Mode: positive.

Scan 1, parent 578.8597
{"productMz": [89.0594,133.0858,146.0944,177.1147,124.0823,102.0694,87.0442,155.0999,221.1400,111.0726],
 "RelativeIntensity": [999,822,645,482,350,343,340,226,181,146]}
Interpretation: By mass alone: 89.0594 C4H9O2+, 87.0442 C4H7O2+. Possible markers: 89.0594 (polyethylene glycol unit). No formula scored well. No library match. Observed at 4.3 min.

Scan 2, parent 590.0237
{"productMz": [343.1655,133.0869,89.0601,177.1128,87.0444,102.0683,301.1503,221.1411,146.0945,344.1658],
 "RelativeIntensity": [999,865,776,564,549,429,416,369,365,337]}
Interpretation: By mass alone: 133.0869 C6H13O3+, 89.0601 C4H9O2+, 87.0444 C4H7O2+. Possible markers: 133.0869 (polyethylene glycol unit), 89.0601 (polyethylene glycol unit). No formula scored well. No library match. Observed at 4.3 min.

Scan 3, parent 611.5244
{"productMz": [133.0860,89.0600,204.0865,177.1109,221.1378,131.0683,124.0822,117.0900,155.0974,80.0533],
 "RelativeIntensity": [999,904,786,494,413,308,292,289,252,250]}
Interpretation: By mass alone: 133.0860 C6H13O3+, 89.0600 C4H9O2+. Possible markers: 133.0860 (polyethylene glycol unit), 89.0600 (polyethylene glycol unit). No formula scored well. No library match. Observed at 4.3 min.

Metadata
Organism or sample type: Homo sapiens
Mass spectrometer: impact
Study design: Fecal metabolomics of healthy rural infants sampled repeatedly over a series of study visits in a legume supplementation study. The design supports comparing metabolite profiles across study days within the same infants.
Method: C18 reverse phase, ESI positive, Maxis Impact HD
Material: feces
Clinical group: healthy
Extract: ethanol-water (9:1)
Time: day 12
Data set: Malawi Legume Study
Accession: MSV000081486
